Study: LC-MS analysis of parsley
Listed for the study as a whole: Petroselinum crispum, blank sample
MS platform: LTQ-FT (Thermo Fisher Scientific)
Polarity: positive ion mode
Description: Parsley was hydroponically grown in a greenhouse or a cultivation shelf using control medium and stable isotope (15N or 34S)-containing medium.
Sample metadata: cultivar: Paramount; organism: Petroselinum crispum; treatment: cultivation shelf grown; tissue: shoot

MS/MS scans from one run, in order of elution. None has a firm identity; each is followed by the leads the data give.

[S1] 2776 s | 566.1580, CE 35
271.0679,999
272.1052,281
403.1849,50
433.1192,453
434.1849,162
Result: Best ion formula, uncertain: C26H29O14+. The selected precursor is its M+1 isotope peak.

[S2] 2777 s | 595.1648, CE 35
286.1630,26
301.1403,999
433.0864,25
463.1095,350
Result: The ion is C27H31O15+. This scan alone may not settle the call. Some main peaks are unassigned, so the spectrum may be mixed.

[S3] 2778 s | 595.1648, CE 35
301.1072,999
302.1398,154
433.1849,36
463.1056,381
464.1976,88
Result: The ion is C27H31O15+. This scan alone may not settle the call. Confidence 0.97.
Fragment ions: m/z 301.1072 C17H17O5+

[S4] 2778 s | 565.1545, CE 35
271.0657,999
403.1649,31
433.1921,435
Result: Best ion formula, uncertain: C26H29O14+. This scan alone may not settle the call. Confidence 0.88.
Fragment ions: m/z 271.0657 C8H15O10+
Chance of each structure: Apiin, O=c1cc(-c2ccc(O)cc2)oc2cc(OC3OC(CO)C(O)C(O)C3OC3OCC(O)(CO)C3O)cc(O)c12 as [M+H]+ 0.26; Pelargonidin 3-lathyroside, OCC1OC(Oc2cc3c(O)cc(O)cc3[o+]c2-c2ccc(O)cc2)C(OC2OCC(O)C(O)C2O)C(O)C1O as [M]+ 0.05; O=c1cc(-c2ccc(OC3OC(CO)C(OC4OC(CO)C(O)C4O)C(O)C3O)cc2)oc2cc(O)cc(O)c12 as [M+H]+ 0.03; not listed 0.66

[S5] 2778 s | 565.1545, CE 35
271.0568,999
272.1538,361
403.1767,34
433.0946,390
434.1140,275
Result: Best ion formula, uncertain: C26H29O14+. This scan alone may not settle the call.

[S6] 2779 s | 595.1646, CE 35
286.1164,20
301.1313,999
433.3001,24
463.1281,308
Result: The ion is C27H31O15+. This scan alone may not settle the call. Some main peaks are unassigned, so the spectrum may be mixed.

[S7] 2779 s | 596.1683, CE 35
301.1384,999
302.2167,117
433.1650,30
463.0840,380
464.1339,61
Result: The ion is C27H31O15+. The selected precursor is its M+1 isotope peak.

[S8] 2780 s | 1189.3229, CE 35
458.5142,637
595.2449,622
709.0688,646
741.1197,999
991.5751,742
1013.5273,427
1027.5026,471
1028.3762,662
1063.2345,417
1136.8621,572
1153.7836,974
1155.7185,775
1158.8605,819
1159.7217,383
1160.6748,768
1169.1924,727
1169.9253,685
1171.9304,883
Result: Best ion formula, uncertain: C54H61O30+. Some main peaks are unassigned, so the spectrum may be mixed.

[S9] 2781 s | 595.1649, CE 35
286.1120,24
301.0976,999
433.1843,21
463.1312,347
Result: Best ion formula, uncertain: C27H31O15+. This scan alone may not settle the call. Some main peaks are unassigned, so the spectrum may be mixed.

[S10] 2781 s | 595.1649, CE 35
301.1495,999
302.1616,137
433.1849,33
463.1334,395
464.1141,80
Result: Best ion formula, uncertain: C27H31O15+. This scan alone may not settle the call.

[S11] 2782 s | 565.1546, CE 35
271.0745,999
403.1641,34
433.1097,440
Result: The ion is C26H29O14+. This scan alone may not settle the call. Confidence 0.98.
Fragment ions: m/z 271.0745 C19H11O2+
Chance of each structure for C26H28O14 [M+H]+: Apiin, O=c1cc(-c2ccc(O)cc2)oc2cc(OC3OC(CO)C(O)C(O)C3OC3OCC(O)(CO)C3O)cc(O)c12 0.23; not listed 0.77

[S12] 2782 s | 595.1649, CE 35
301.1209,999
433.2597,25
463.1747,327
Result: Best ion formula, uncertain: C27H31O15+. This scan alone may not settle the call.

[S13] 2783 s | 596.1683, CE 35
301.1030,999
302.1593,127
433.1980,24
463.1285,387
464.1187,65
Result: The ion is C27H31O15+. The selected precursor is its M+1 isotope peak.

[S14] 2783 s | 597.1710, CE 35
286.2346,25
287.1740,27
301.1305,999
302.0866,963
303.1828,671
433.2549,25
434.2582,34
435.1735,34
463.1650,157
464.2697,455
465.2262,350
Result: Best ion formula, uncertain: C27H31O15+. The selected precursor is its M+2 isotope peak.

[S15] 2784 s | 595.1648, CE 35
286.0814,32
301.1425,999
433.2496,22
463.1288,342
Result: The ion is C27H31O15+. This scan alone may not settle the call. Confidence 0.97.
Fragment ions: m/z 301.1425 C18H21O4+
